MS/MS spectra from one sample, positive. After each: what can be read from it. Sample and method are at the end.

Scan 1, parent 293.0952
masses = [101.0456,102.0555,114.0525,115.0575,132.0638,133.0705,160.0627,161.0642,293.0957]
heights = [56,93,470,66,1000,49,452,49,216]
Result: [M+H]+ of C10H16N2O8; best candidate, uncertain: EDTA, O=C(O)CN(CCN(CC(=O)O)CC(=O)O)CC(=O)O. Likely class: Carboxylic acids and derivatives. This scan alone may not settle the call. Confidence 0.60. RT 228 s.
Ranked candidates for C10H16N2O8 [M+H]+: EDTA, O=C(O)CN(CCN(CC(=O)O)CC(=O)O)CC(=O)O (0.60); none of these (0.40)
Peaks: 132.0638 = C5H10NO3+; 160.0627 = C9H8N2O+•; 293.0957 = C10H17N2O8+ (precursor)

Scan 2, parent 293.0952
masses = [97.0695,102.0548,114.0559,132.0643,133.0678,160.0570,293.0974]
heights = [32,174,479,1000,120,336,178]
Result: [M+H]+ of C10H16N2O8; best candidate, uncertain: EDTA, O=C(O)CN(CCN(CC(=O)O)CC(=O)O)CC(=O)O. This scan alone may not settle the call. Confidence 0.60. RT 229 s.
Ranked candidates for C10H16N2O8 [M+H]+: EDTA, O=C(O)CN(CCN(CC(=O)O)CC(=O)O)CC(=O)O (0.60); none of these (0.40)
Peaks: 102.0548 = C4H8NO2+; 132.0643 = C5H10NO3+; 293.0974 = C10H17N2O8+ (precursor)

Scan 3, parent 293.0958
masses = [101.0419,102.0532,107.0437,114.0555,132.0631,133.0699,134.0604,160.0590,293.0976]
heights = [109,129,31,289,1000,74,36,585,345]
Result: Composition C10H17N2O8+; not identified further. This scan alone may not settle the call. RT 233 s.

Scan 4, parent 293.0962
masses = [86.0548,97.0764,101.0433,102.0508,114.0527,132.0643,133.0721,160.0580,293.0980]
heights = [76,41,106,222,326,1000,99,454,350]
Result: Composition C10H17N2O8+; not identified further. This scan alone may not settle the call. RT 235 s.

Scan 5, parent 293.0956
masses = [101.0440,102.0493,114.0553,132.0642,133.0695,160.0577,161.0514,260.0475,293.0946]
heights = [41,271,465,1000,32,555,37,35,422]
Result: [M+H]+ of C10H16N2O8; best candidate, uncertain: EDTA, O=C(O)CN(CCN(CC(=O)O)CC(=O)O)CC(=O)O. Likely class: Carboxylic acids and derivatives. This scan alone may not settle the call. Confidence 0.64. RT 237 s.
Ranked candidates for C10H16N2O8 [M+H]+: EDTA, O=C(O)CN(CCN(CC(=O)O)CC(=O)O)CC(=O)O (0.64); none of these (0.36)
Peaks: 114.0553 = C5H8NO2+; 132.0642 = C5H10NO3+; 293.0946 = C10H17N2O8+ (precursor)

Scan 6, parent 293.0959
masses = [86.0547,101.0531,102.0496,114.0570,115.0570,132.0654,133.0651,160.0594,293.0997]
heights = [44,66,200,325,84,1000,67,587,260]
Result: Likely EDTA, O=C(O)CN(CCN(CC(=O)O)CC(=O)O)CC(=O)O (C10H16N2O8, [M+H]+). Likely class: Carboxylic acids and derivatives. This scan alone may not settle the call. Confidence 0.88. RT 238 s.
Ranked candidates for C10H16N2O8 [M+H]+: EDTA, O=C(O)CN(CCN(CC(=O)O)CC(=O)O)CC(=O)O (0.88); none of these (0.12)
Peaks: 132.0654 = C5H10NO3+; 160.0594 = C6H10NO4+ from *CCN(CC(=O)O)CC(=O)O

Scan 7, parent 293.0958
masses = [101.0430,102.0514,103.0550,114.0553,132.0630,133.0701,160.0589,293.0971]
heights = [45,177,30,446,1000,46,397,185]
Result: Composition C10H17N2O8+; not identified further. This scan alone may not settle the call. RT 239 s.

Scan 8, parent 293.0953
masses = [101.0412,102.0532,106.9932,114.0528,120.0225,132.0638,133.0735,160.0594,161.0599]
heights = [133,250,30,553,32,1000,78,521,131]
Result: [M+H]+ of C10H16N2O8; best candidate, uncertain: EDTA, O=C(O)CN(CCN(CC(=O)O)CC(=O)O)CC(=O)O. Likely class: Carboxylic acids and derivatives. This scan alone may not settle the call. Confidence 0.64. RT 243 s.
Ranked candidates for C10H16N2O8 [M+H]+: EDTA, O=C(O)CN(CCN(CC(=O)O)CC(=O)O)CC(=O)O (0.64); none of these (0.36)
Peaks: 132.0638 = C5H10NO3+; 160.0594 = C6H10NO4+

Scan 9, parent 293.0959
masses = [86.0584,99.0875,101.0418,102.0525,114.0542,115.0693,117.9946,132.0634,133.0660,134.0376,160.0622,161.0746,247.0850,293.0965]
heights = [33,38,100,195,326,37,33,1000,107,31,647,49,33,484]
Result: Tentative composition C10H17N2O8+. This scan alone may not settle the call. RT 251 s.

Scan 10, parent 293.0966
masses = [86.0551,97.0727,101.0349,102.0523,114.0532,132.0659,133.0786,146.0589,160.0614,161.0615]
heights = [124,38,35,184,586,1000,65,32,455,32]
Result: Composition C10H17N2O8+; not identified further. This scan alone may not settle the call. RT 253 s.

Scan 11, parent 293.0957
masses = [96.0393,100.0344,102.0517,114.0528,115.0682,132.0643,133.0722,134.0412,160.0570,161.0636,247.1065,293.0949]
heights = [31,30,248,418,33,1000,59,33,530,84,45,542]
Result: Composition C10H17N2O8+; not identified further. This scan alone may not settle the call. RT 255 s.

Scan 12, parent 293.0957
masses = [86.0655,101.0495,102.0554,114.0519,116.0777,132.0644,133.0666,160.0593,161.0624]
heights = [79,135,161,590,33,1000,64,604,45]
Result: Likely EDTA, O=C(O)CN(CCN(CC(=O)O)CC(=O)O)CC(=O)O (C10H16N2O8, [M+H]+). Likely class: Carboxylic acids and derivatives. This scan alone may not settle the call. Confidence 0.81. RT 258 s.
Ranked candidates for C10H16N2O8 [M+H]+: EDTA, O=C(O)CN(CCN(CC(=O)O)CC(=O)O)CC(=O)O (0.81); O=COCN(CCN(CC(=O)O)CC(=O)O)CC(=O)O (0.03); none of these (0.16)
Peaks: 102.0554 = C4H8NO2+; 132.0644 = C5H10NO3+; 160.0593 = C6H10NO4+ from *CCN(CC(=O)O)CC(=O)O

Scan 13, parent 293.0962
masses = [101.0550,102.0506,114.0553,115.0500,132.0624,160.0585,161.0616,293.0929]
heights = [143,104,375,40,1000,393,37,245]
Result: Tentative composition C10H17N2O8+. This scan alone may not settle the call. RT 261 s.

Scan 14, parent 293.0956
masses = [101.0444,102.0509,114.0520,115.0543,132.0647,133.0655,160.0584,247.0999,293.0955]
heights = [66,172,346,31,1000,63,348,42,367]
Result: Likely EDTA, O=C(O)CN(CCN(CC(=O)O)CC(=O)O)CC(=O)O (C10H16N2O8, [M+H]+). Likely class: Carboxylic acids and derivatives. This scan alone may not settle the call. Confidence 0.78. RT 263 s.
Ranked candidates for C10H16N2O8 [M+H]+: EDTA, O=C(O)CN(CCN(CC(=O)O)CC(=O)O)CC(=O)O (0.78); O=COCN(CCN(CC(=O)O)CC(=O)O)CC(=O)O (0.03); none of these (0.19)
Peaks: 132.0647 = C5H10NO3+; 293.0955 = C10H17N2O8+ (precursor)

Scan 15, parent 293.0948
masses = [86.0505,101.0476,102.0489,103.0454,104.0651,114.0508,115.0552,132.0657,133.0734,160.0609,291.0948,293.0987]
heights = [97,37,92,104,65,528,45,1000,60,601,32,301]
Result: Tentative composition C10H17N2O8+. This scan alone may not settle the call. RT 264 s.

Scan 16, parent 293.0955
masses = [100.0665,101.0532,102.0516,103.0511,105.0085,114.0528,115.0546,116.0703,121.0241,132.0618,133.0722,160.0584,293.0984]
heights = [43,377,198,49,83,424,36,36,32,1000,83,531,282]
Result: Composition C10H17N2O8+; not identified further. This scan alone may not settle the call. RT 270 s.

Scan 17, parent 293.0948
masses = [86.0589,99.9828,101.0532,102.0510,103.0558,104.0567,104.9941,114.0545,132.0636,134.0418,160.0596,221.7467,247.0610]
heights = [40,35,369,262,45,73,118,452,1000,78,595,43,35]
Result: Composition C10H17N2O8+; not identified further. This scan alone may not settle the call. RT 273 s.

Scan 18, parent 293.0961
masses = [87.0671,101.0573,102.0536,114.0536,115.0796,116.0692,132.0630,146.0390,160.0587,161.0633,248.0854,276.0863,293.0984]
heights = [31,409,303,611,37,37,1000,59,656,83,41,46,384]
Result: Best structure, with high confidence: EDTA, O=C(O)CN(CCN(CC(=O)O)CC(=O)O)CC(=O)O (C10H16N2O8, [M+H]+). Likely class: Carboxylic acids and derivatives. Confidence 0.92. RT 275 s.
Ranked candidates for C10H16N2O8 [M+H]+: EDTA, O=C(O)CN(CCN(CC(=O)O)CC(=O)O)CC(=O)O (0.92); none of these (0.08)
Peaks: 102.0536 = C4H8NO2+; 114.0536 = C5H8NO2+; 160.0587 = C6H10NO4+ from *CCN(CC(=O)O)CC(=O)O; 293.0984 = C10H17N2O8+ (precursor)

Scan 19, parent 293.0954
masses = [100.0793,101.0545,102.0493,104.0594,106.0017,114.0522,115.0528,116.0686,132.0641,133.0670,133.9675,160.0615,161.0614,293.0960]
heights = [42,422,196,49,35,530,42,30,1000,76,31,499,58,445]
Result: Likely EDTA, O=C(O)CN(CCN(CC(=O)O)CC(=O)O)CC(=O)O (C10H16N2O8, [M+H]+). This scan alone may not settle the call. Confidence 0.80. RT 277 s.
Ranked candidates for C10H16N2O8 [M+H]+: EDTA, O=C(O)CN(CCN(CC(=O)O)CC(=O)O)CC(=O)O (0.80); none of these (0.20)
Peaks: 132.0641 = C5H10NO3+; 160.0615 = C9H8N2O+•; 293.0960 = C10H17N2O8+ (precursor)

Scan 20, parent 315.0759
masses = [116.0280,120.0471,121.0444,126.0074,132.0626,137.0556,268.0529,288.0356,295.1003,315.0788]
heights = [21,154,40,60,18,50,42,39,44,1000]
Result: Tentative composition C10H16N2NaO8+. Another ion of the same compound would help confirm this. RT 284 s.

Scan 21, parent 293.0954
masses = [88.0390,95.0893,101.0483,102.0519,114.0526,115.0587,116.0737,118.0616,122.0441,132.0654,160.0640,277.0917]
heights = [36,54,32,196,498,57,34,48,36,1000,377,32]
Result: Tentative composition C10H17N2O8+. This scan alone may not settle the call. RT 285 s.

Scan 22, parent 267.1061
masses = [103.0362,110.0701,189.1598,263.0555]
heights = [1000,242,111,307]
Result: Tentative composition C11H15N4O4+. Confidence 0.61. RT 296 s.
Peaks: 110.0701 = C5H8N3+

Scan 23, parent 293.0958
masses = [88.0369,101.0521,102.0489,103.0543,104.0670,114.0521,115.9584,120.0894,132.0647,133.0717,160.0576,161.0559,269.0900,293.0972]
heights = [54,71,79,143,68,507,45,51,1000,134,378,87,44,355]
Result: [M+H]+ of C10H16N2O8; best candidate, uncertain: EDTA, O=C(O)CN(CCN(CC(=O)O)CC(=O)O)CC(=O)O. Likely class: Carboxylic acids and derivatives. This scan alone may not settle the call. Confidence 0.64. RT 299 s.
Ranked candidates for C10H16N2O8 [M+H]+: EDTA, O=C(O)CN(CCN(CC(=O)O)CC(=O)O)CC(=O)O (0.64); O=COCN(CCN(CC(=O)O)CC(=O)O)CC(=O)O (0.06); O=C(O)CN(C=C(O)O)CCN(CC(=O)O)CC(=O)O (0.04); none of these (0.26)
Peaks: 103.0543 = C8H7+; 132.0647 = C5H10NO3+; 293.0972 = C10H17N2O8+ (precursor)

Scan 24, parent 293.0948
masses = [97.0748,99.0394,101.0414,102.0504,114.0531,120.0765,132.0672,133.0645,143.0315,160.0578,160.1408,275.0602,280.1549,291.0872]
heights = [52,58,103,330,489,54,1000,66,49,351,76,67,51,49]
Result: Tentative composition C10H17N2O8+. This scan alone may not settle the call. RT 319 s.

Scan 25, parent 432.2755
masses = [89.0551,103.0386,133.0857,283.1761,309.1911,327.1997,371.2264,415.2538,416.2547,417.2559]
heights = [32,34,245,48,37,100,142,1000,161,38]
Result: Likely Nonaethylene glycol, OCCOCCOCCOCCOCCOCCOCCOCCOCCO (C18H38O10, [M+NH4]+). Likely class: Organooxygen compounds. Confidence 0.85. RT 339 s.
Ranked candidates for C18H38O10 [M+NH4]+: Nonaethylene glycol, OCCOCCOCCOCCOCCOCCOCCOCCOCCO (0.85); none of these (0.15)
Peaks: 133.0857 = C6H13O3+ from *CCOCCOCCO; 327.1997 = C14H31O8+ from *OCCOCCOCCOCCOCCOCCOCCO; 371.2264 = C16H35O9+ from *OCCOCCOCCOCCOCCOCCOCCOCCO; 415.2538 = C18H39O10+

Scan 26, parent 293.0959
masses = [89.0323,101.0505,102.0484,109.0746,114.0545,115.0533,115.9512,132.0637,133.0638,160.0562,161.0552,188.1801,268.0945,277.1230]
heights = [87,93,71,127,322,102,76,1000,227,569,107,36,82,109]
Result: Neutral losses: C5H8O4 to 161.0552. Low-mass fragments fit 132.0637 C5H10NO3+, 115.0533 C9H7+, 114.0545 C5H8NO2+, 109.0746 C6H9N2+. RT 350 s.

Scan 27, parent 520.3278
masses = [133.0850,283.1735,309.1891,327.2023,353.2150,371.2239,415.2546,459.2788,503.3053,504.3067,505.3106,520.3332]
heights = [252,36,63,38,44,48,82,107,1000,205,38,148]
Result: Likely undecaethylene glycol, OCCOCCOCCOCCOCCOCCOCCOCCOCCOCCOCCO (C22H46O12, [M+NH4]+). Likely class: Organooxygen compounds. Confidence 0.84. RT 351 s.
Ranked candidates for C22H46O12 [M+NH4]+: undecaethylene glycol, OCCOCCOCCOCCOCCOCCOCCOCCOCCOCCOCCO (0.84); none of these (0.16)
Peaks: 133.0850 = C6H13O3+ from *CCOCCOCCO; 371.2239 = C16H35O9+ from *OCCOCCOCCOCCOCCOCCOCCOCCO; 459.2788 = C20H43O11+ from *OCCOCCOCCOCCOCCOCCOCCOCCOCCOCCO; 503.3053 = C22H47O12+; 520.3332 = C22H50NO12+ (precursor)

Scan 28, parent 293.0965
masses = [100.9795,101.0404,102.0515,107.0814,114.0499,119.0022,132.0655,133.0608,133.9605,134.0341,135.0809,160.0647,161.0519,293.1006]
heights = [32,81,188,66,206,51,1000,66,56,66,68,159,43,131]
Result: [M+H]+ of C10H16N2O8; best candidate, uncertain: EDTA, O=C(O)CN(CCN(CC(=O)O)CC(=O)O)CC(=O)O. This scan alone may not settle the call. Confidence 0.53. RT 356 s.
Ranked candidates for C10H16N2O8 [M+H]+: EDTA, O=C(O)CN(CCN(CC(=O)O)CC(=O)O)CC(=O)O (0.53); none of these (0.47)
Peaks: 107.0814 = C3H11N2O2+; 132.0655 = C5H10NO3+; 133.0608 = C4H9N2O3+

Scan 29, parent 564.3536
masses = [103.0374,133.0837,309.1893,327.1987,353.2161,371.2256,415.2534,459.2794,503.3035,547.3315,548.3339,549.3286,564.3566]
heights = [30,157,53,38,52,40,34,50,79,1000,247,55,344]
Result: Likely dodecaethylene glycol, OCCOCCOCCOCCOCCOCCOCCOCCOCCOCCOCCOCCO (C24H50O13, [M+NH4]+). Likely class: Organooxygen compounds. Confidence 0.80. RT 357 s.
Ranked candidates for C24H50O13 [M+NH4]+: dodecaethylene glycol, OCCOCCOCCOCCOCCOCCOCCOCCOCCOCCOCCOCCO (0.80); none of these (0.20)
Peaks: 309.1893 = C14H29O7+ from *CCOCCOCCOCCOCCOCCOCCO; 371.2256 = C16H35O9+ from *OCCOCCOCCOCCOCCOCCOCCOCCO; 503.3035 = C22H47O12+ from *OCCOCCOCCOCCOCCOCCOCCOCCOCCOCCOCCO; 547.3315 = C24H51O13+; 564.3566 = C24H54NO13+ (precursor)

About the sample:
Sample origin: Homo sapiens
Mass spectrometer: micrOTOF-Q II
Title: Study on the metabolomics and lipidomics approach of cells infected by SARS-CoV-2 virus
Accession: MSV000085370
